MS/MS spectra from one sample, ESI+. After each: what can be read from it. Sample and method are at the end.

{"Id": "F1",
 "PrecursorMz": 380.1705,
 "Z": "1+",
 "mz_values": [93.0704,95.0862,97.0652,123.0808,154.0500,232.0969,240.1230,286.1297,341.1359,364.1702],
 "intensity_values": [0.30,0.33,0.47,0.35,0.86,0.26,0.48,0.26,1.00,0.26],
 "label": ["C7H9+","C7H11+","C6H9O+","C8H11O+","C7H8NO3+","C13H14NO3+","C12H18NO4+","C13H20NO6+ (C6H6O lost)","",""]}
ID: Likely formula C19H25NO7 ([M+H]+, ion C19H26NO7+). Eluted at 14.2 min.

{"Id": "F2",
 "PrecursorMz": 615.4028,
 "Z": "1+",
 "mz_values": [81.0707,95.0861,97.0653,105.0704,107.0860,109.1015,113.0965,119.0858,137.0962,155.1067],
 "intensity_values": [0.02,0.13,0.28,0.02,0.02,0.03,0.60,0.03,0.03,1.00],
 "label": ["","C7H11+","C6H9O+","","","","C7H13O+","","","C9H15O2+"]}
ID: Best ion formula, uncertain: C40H55O5+. Eluted at 14.1 min.

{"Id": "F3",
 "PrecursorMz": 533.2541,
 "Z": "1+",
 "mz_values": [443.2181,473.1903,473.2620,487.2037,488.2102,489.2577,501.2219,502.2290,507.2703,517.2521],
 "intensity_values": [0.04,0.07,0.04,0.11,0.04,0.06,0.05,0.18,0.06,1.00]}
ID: Best ion formula, uncertain: C33H33N4O3+. A better scan would help confirm this. Some main peaks are unassigned, so the spectrum may be mixed. Eluted at 14.7 min.

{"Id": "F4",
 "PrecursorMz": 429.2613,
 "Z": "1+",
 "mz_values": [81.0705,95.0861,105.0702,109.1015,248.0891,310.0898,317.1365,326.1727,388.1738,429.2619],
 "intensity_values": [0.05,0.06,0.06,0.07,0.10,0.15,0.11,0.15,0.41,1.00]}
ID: The ion is C24H38NaO5+. A better scan would help confirm this. Eluted at 13.8 min.

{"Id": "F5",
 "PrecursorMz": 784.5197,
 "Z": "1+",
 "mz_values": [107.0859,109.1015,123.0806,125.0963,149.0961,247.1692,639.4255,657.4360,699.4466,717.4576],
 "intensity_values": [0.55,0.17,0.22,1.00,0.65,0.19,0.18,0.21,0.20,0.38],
 "label": ["C8H11+","C8H13+","C8H11O+","C8H13O+","C10H13O+","C16H23O2+","C39H59O7+","C39H61O8+","C41H63O9+ (CH11NO3 lost)","C41H65O10+ (CH9NO2 lost)"]}
ID: Tentatively COC1CC(CC2CCC(C)C(C(C)C(=O)O)O2)OC2(OC(C)(C3CCC(C)(C4OC(C5OC(O)(COC(C)=O)C(C)CC5C)CC4C)O3)CC2C)C1C or a related isomer (C42H70O12, [M+NH4]+). Eluted at 14.3 min.
Ranked candidates for C42H70O12 [M+NH4]+: COC1CC(CC2CCC(C)C(C(C)C(=O)O)O2)OC2(OC(C)(C3CCC(C)(C4OC(C5OC(O)(COC(C)=O)C(C)CC5C)CC4C)O3)CC2C)C1C (39%); other (61%)

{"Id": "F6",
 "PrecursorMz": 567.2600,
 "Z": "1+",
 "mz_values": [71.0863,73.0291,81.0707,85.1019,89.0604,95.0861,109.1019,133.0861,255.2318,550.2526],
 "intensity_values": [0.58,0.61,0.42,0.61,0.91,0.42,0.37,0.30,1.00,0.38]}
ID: Small ions: 133.0861 C6H13O3+, 109.1019 C8H13+, 95.0861 C7H11+, 89.0604 C4H9O2+, 85.1019 C6H13+. Eluted at 14.4 min.

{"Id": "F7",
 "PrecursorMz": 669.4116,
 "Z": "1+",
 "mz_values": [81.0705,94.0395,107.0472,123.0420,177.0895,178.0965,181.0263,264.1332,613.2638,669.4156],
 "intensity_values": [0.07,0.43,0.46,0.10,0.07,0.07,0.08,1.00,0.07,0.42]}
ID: Small ions: 81.0705 C6H9+. Eluted at 13.9 min.

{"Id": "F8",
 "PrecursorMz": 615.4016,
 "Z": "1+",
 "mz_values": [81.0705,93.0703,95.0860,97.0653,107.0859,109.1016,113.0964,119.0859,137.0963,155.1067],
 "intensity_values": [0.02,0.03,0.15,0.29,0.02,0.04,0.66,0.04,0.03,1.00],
 "label": ["","","C7H11+","C6H9O+","","C8H13+","C7H13O+","","","C9H15O2+"]}
ID: Best ion formula, uncertain: C40H55O5+. Eluted at 14.1 min.

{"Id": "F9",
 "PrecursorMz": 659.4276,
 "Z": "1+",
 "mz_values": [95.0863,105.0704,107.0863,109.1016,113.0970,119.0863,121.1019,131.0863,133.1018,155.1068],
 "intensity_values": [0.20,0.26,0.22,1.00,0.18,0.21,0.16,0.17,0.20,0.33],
 "label": ["C7H11+","C8H9+","C8H11+","C8H13+","C7H13O+","C9H11+","C9H13+","C10H11+","C10H13+","C9H15O2+"]}
ID: [M+H]+ of C42H58O6; probably Fucoxanthin, CC(=O)OC1CC(C)(C)C(=C=CC(C)=CC=CC(C)=CC=CC=C(C)C=CC=C(C)C(=O)CC23OC2(C)CC(O)CC3(C)C)C(C)(O)C1 or a near isomer. Eluted at 14.4 min.
Ranked candidates for C42H58O6 [M+H]+: Fucoxanthin, CC(=O)OC1CC(C)(C)C(=C=CC(C)=CC=CC(C)=CC=CC=C(C)C=CC=C(C)C(=O)CC23OC2(C)CC(O)CC3(C)C)C(C)(O)C1 (46%); other (54%)

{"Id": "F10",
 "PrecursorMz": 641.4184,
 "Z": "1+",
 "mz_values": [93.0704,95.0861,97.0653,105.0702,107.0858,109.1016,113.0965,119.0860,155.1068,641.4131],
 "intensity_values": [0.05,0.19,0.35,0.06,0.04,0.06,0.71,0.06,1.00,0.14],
 "label": ["C7H9+","C7H11+","C6H9O+","C8H9+","C8H11+","C8H13+","C7H13O+","C9H11+","C9H15O2+",""]}
ID: Best ion formula, uncertain: C42H57O5+. Eluted at 14.1 min.
Ranked candidates for C42H56O5 [M+H]+: Crassostreaxanthin A acetate, CC(=O)CC1CC(C)C(C)(CC(=O)C(C)=CC=CC(C)=CC=CC=C(C)C=CC=C(C)C#CC2=C(C)CC(OC(C)=O)CC2(C)C)O1 (38%); other (62%)

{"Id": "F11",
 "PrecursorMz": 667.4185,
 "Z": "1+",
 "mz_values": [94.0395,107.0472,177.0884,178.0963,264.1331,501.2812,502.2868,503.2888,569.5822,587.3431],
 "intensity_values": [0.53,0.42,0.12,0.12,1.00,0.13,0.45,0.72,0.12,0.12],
 "label": ["","C5H8NaO+","C9H14NaO2+","","","","","","",""]}
ID: Best ion formula, uncertain: C38H60NaO8+. A better scan would help confirm this. Eluted at 14.0 min.

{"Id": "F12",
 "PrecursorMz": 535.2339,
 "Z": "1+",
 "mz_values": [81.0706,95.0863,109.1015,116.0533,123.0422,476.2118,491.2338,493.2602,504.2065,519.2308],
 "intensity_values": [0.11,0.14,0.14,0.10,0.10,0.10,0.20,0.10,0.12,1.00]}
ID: Small ions: 109.1015 C8H13+, 81.0706 C6H9+. Eluted at 14.0 min.

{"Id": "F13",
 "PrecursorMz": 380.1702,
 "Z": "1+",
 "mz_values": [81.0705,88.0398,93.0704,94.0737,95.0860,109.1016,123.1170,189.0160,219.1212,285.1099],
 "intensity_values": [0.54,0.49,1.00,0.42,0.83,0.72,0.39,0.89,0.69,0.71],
 "label": ["C6H9+","C3H6NO2+","C7H9+","","C7H11+","C8H13+","C9H15+","","",""]}
ID: Best ion formula, uncertain: C19H26NO7+. Eluted at 14.1 min.

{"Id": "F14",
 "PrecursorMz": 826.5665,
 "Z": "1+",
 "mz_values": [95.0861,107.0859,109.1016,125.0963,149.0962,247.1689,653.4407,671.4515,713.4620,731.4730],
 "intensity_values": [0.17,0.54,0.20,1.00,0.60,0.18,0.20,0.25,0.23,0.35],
 "label": ["C7H11+","C8H11+","C8H13+","C8H13O+","C10H13O+","C16H23O2+","","","C42H65O9+","C42H67O10+ (C3H13NO2 lost)"]}
ID: Tentatively COC1CC(CC2CCC(C)C(C(C)C(=O)O)O2)OC2(OC(C)(C3CCC(C)(C4OC(C5OC(COC(=O)C(C)C)(OC)C(C)CC5C)CC4C)O3)CC2C)C1C or a related isomer (C45H76O12, [M+NH4]+). Eluted at 14.9 min.
Ranked candidates for C45H76O12 [M+NH4]+: COC1CC(CC2CCC(C)C(C(C)C(=O)O)O2)OC2(OC(C)(C3CCC(C)(C4OC(C5OC(COC(=O)C(C)C)(OC)C(C)CC5C)CC4C)O3)CC2C)C1C (18%); COC(=O)C(C)C1OC(CC2CC(OC)C(C)C3(O2)OC(C)(C2CCC(C)(C4OC(C5OC(O)(COC(=O)C(C)C)C(C)CC5C)CC4C)O2)CC3C)CCC1C (in silico) (3%); other (79%)

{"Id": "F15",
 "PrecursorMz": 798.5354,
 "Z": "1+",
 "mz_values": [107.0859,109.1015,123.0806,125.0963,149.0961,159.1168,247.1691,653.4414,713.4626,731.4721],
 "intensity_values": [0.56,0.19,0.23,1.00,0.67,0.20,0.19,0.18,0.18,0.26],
 "label": ["C8H11+","C8H13+","C8H11O+","C8H13O+","C10H13O+","C12H15+","C16H23O2+","C40H61O7+","C42H65O9+ (CH11NO3 lost)",""]}
ID: Tentatively COC(=O)C(C)C1OC(CC2CC(OC)C(C)C3(O2)OC(C)(C2CCC(C)(C4OC(C5OC(O)(COC(C)=O)C(C)CC5C)CC4C)O2)CC3C)CCC1C or a related isomer (C43H72O12, [M+NH4]+). Eluted at 14.8 min.
Ranked candidates for C43H72O12 [M+NH4]+: COC(=O)C(C)C1OC(CC2CC(OC)C(C)C3(O2)OC(C)(C2CCC(C)(C4OC(C5OC(O)(COC(C)=O)C(C)CC5C)CC4C)O2)CC3C)CCC1C (27%); COC1CC(CC2CCC(C)C(C(C)C(=O)O)O2)OC2(OC(C)(C3CCC(C)(C4OC(C5OC(COC(C)=O)(OC)C(C)CC5C)CC4C)O3)CC2C)C1C (in silico) (3%); other (70%)

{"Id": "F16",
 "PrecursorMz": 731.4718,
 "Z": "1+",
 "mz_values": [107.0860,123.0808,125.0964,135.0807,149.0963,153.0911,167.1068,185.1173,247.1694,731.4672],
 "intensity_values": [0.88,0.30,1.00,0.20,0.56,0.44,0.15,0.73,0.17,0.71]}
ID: Ranked ion formulas (unconfirmed): C42H67O10+ 0.84. If right, neutral C42H66O10, [M+H]+. If C42H67O10+: main product ions: 247.1694 C16H23O2+, 185.1173 C10H17O3+, 167.1068 C10H15O2+, 153.0911 C9H13O2+, 149.0963 C10H13O+, 135.0807 C9H11O+, 125.0964 C8H13O+, 123.0808 C8H11O+, 107.0860 C8H11+. Eluted at 15.1 min.

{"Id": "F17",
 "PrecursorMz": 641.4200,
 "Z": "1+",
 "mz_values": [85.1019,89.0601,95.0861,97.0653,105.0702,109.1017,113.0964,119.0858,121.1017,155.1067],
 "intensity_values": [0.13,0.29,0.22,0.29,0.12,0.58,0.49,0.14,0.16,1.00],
 "label": ["C6H13+","","C7H11+","C6H9O+","C8H9+","C8H13+","C7H13O+","C9H11+","C9H13+","C9H15O2+"]}
ID: Tentatively Crassostreaxanthin A acetate, CC(=O)CC1CC(C)C(C)(CC(=O)C(C)=CC=CC(C)=CC=CC=C(C)C=CC=C(C)C#CC2=C(C)CC(OC(C)=O)CC2(C)C)O1 or a related isomer (C42H56O5, [M+H]+). Class: Prenol lipids. Eluted at 15.1 min.
Ranked candidates: Crassostreaxanthin A acetate, CC(=O)CC1CC(C)C(C)(CC(=O)C(C)=CC=CC(C)=CC=CC=C(C)C=CC=C(C)C#CC2=C(C)CC(OC(C)=O)CC2(C)C)O1 as [M+H]+ (23%); Fucoxanthin, CC(=O)OC1CC(C)(C)C(=C=CC(C)=CC=CC(C)=CC=CC=C(C)C=CC=C(C)C(=O)CC23OC2(C)CC(O)CC3(C)C)C(C)(O)C1 as [M+H-H2O]+ (16%); other (61%)

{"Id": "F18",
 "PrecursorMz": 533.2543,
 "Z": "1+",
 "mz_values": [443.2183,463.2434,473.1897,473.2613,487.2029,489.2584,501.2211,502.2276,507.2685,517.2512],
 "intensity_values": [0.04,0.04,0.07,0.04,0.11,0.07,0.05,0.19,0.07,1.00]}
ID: Best ion formula, uncertain: C33H33N4O3+. A better scan would help confirm this. Some main peaks are unassigned, so the spectrum may be mixed. Eluted at 14.7 min.

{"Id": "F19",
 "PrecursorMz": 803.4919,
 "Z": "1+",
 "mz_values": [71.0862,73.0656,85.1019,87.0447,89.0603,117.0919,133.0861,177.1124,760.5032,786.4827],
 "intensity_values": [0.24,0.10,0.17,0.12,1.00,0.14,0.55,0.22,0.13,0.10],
 "label": ["C5H11+","C4H9O+","C6H13+","C4H7O2+","","C6H13O2+","","","",""]}
ID: Likely formula C43H72O12 ([M+Na]+, ion C43H72NaO12+). Another ion of the same compound would help confirm this. Eluted at 14.2 min.

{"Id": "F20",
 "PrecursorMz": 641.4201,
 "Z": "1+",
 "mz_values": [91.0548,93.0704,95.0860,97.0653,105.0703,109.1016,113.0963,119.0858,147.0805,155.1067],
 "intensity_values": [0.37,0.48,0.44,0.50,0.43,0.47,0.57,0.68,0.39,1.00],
 "label": ["C7H7+","C7H9+","C7H11+","C6H9O+","C8H9+","C8H13+","C7H13O+","C9H11+","C10H11O+","C9H15O2+"]}
ID: Tentatively Crassostreaxanthin A acetate, CC(=O)CC1CC(C)C(C)(CC(=O)C(C)=CC=CC(C)=CC=CC=C(C)C=CC=C(C)C#CC2=C(C)CC(OC(C)=O)CC2(C)C)O1 or a related isomer (C42H56O5, [M+H]+). Class: Prenol lipids. Eluted at 13.9 min.
Ranked candidates: Crassostreaxanthin A acetate, CC(=O)CC1CC(C)C(C)(CC(=O)C(C)=CC=CC(C)=CC=CC=C(C)C=CC=C(C)C#CC2=C(C)CC(OC(C)=O)CC2(C)C)O1 as [M+H]+ (29%); Fucoxanthin, CC(=O)OC1CC(C)(C)C(=C=CC(C)=CC=CC(C)=CC=CC=C(C)C=CC=C(C)C(=O)CC23OC2(C)CC(O)CC3(C)C)C(C)(O)C1 as [M+H-H2O]+ (5%); CC(=O)CC(O)CC(C)=C(C)CC(=O)C(C)=CC=CC(C)=CC=CC=C(C)C=CC=C(C)C#CC1=C(C)CC(OC(C)=O)CC1(C)C as [M+H]+ (3%); other (63%)

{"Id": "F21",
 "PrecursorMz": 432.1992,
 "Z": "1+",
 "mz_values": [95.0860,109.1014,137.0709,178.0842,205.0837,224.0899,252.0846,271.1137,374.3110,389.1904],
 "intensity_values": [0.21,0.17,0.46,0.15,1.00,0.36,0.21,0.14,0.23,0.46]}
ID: Small ions: 137.0709 C7H9N2O+, 109.1014 C8H13+, 95.0860 C7H11+. Eluted at 13.8 min.

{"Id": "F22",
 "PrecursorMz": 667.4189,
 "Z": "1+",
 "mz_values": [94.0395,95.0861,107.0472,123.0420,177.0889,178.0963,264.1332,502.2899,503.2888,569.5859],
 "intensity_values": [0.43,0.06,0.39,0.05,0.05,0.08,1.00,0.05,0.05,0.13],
 "label": ["","C7H11+","C5H8NaO+","C5H8NaO2+","C9H14NaO2+","","","","",""]}
ID: Best ion formula, uncertain: C38H60NaO8+. A better scan would help confirm this. Eluted at 14.1 min.

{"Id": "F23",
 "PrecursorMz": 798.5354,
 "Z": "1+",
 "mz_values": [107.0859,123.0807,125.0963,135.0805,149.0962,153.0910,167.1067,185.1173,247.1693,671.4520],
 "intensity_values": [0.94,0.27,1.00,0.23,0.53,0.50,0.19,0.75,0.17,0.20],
 "label": ["C8H11+","C8H11O+","C8H13O+","C9H11O+","C10H13O+","C9H13O2+","C10H15O2+","C10H17O3+","C16H23O2+","C40H63O8+"]}
ID: Tentatively COC(=O)C(C)C1OC(CC2CC(OC)C(C)C3(O2)OC(C)(C2CCC(C)(C4OC(C5OC(O)(COC(C)=O)C(C)CC5C)CC4C)O2)CC3C)CCC1C or a related isomer (C43H72O12, [M+NH4]+). Eluted at 15.0 min.
Ranked candidates for C43H72O12 [M+NH4]+: COC(=O)C(C)C1OC(CC2CC(OC)C(C)C3(O2)OC(C)(C2CCC(C)(C4OC(C5OC(O)(COC(C)=O)C(C)CC5C)CC4C)O2)CC3C)CCC1C (27%); COC1CC(CC2CCC(C)C(C(C)C(=O)O)O2)OC2(OC(C)(C3CCC(C)(C4OC(C5OC(COC(C)=O)(OC)C(C)CC5C)CC4C)O3)CC2C)C1C (in silico) (3%); other (70%)

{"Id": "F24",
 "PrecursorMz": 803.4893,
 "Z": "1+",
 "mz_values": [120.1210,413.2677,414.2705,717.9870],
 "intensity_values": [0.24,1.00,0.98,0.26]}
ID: Best ion formula, uncertain: C43H72NaO12+. Another ion of the same compound would help confirm this. Eluted at 14.7 min.

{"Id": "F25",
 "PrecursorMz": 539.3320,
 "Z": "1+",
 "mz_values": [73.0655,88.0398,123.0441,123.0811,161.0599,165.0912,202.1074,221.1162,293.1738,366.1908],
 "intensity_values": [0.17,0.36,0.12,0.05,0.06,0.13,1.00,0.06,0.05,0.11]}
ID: Small ions: 123.0441 C7H7O2+, 88.0398 C3H6NO2+, 73.0655 C4H9O+. Eluted at 14.7 min.

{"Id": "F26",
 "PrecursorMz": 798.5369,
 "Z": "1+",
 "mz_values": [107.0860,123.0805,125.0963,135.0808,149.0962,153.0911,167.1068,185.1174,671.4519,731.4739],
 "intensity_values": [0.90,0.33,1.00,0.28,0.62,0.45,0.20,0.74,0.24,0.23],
 "label": ["C8H11+","C8H11O+","C8H13O+","C9H11O+","C10H13O+","C9H13O2+","C10H15O2+","C10H17O3+","C40H63O8+","C42H67O10+ (CH9NO2 lost)"]}
ID: Tentatively COC(=O)C(C)C1OC(CC2CC(OC)C(C)C3(O2)OC(C)(C2CCC(C)(C4OC(C5OC(O)(COC(C)=O)C(C)CC5C)CC4C)O2)CC3C)CCC1C or a related isomer (C43H72O12, [M+NH4]+). Eluted at 15.0 min.
Ranked candidates for C43H72O12 [M+NH4]+: COC(=O)C(C)C1OC(CC2CC(OC)C(C)C3(O2)OC(C)(C2CCC(C)(C4OC(C5OC(O)(COC(C)=O)C(C)CC5C)CC4C)O2)CC3C)CCC1C (27%); COC1CC(CC2CCC(C)C(C(C)C(=O)O)O2)OC2(OC(C)(C3CCC(C)(C4OC(C5OC(COC(C)=O)(OC)C(C)CC5C)CC4C)O3)CC2C)C1C (in silico) (3%); other (70%)

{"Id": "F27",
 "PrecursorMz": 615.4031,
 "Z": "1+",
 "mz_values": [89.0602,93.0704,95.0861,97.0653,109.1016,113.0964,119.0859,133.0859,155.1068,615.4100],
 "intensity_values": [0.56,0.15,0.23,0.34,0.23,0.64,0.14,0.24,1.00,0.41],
 "label": ["","C7H9+","C7H11+","C6H9O+","C8H13+","C7H13O+","C9H11+","","C9H15O2+","C40H55O5+ (precursor)"]}
ID: Likely formula C40H54O5 ([M+H]+, ion C40H55O5+). Eluted at 13.9 min.

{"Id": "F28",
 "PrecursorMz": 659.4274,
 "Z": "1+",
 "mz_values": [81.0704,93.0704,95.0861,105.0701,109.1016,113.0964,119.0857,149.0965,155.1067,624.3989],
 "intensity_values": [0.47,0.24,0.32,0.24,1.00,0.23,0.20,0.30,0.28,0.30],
 "label": ["C6H9+","C7H9+","C7H11+","C8H9+","C8H13+","C7H13O+","C9H11+","C10H13O+","C9H15O2+",""]}
ID: [M+H]+ of C42H58O6; probably Fucoxanthin, CC(=O)OC1CC(C)(C)C(=C=CC(C)=CC=CC(C)=CC=CC=C(C)C=CC=C(C)C(=O)CC23OC2(C)CC(O)CC3(C)C)C(C)(O)C1 or a near isomer. Eluted at 14.2 min.
Ranked candidates for C42H58O6 [M+H]+: Fucoxanthin, CC(=O)OC1CC(C)(C)C(=C=CC(C)=CC=CC(C)=CC=CC=C(C)C=CC=C(C)C(=O)CC23OC2(C)CC(O)CC3(C)C)C(C)(O)C1 (46%); other (54%)

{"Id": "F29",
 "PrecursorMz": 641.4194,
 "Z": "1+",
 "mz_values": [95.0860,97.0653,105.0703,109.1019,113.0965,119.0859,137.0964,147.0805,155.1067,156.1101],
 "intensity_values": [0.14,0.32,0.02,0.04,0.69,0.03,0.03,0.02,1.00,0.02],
 "label": ["C7H11+","C6H9O+","","C8H13+","C7H13O+","","","","C9H15O2+",""]}
ID: Tentatively Crassostreaxanthin A acetate, CC(=O)CC1CC(C)C(C)(CC(=O)C(C)=CC=CC(C)=CC=CC=C(C)C=CC=C(C)C#CC2=C(C)CC(OC(C)=O)CC2(C)C)O1 (C42H56O5, [M+H]+). Eluted at 14.9 min.
Ranked candidates for C42H56O5 [M+H]+: Crassostreaxanthin A acetate, CC(=O)CC1CC(C)C(C)(CC(=O)C(C)=CC=CC(C)=CC=CC=C(C)C=CC=C(C)C#CC2=C(C)CC(OC(C)=O)CC2(C)C)O1 (51%); other (49%)

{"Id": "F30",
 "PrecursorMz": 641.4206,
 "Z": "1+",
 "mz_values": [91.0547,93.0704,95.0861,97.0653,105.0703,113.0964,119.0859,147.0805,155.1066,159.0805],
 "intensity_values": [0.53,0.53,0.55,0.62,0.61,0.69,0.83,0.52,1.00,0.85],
 "label": ["C7H7+","C7H9+","C7H11+","C6H9O+","C8H9+","C7H13O+","C9H11+","C10H11O+","C9H15O2+","C11H11O+"]}
ID: Tentatively Crassostreaxanthin A acetate, CC(=O)CC1CC(C)C(C)(CC(=O)C(C)=CC=CC(C)=CC=CC=C(C)C=CC=C(C)C#CC2=C(C)CC(OC(C)=O)CC2(C)C)O1 or a related isomer (C42H56O5, [M+H]+). Class: Prenol lipids. Eluted at 14.5 min.
Ranked candidates: Crassostreaxanthin A acetate, CC(=O)CC1CC(C)C(C)(CC(=O)C(C)=CC=CC(C)=CC=CC=C(C)C=CC=C(C)C#CC2=C(C)CC(OC(C)=O)CC2(C)C)O1 as [M+H]+ (40%); Fucoxanthin, CC(=O)OC1CC(C)(C)C(=C=CC(C)=CC=CC(C)=CC=CC=C(C)C=CC=C(C)C(=O)CC23OC2(C)CC(O)CC3(C)C)C(C)(O)C1 as [M+H-H2O]+ (16%); other (44%)

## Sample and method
Species named by the depositors: Streptomyces
Instrument: Q Exactive
Study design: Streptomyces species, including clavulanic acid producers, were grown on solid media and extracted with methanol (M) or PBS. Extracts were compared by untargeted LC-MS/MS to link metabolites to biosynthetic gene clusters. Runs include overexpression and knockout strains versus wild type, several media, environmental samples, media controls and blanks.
This injection: extract: methanol
Data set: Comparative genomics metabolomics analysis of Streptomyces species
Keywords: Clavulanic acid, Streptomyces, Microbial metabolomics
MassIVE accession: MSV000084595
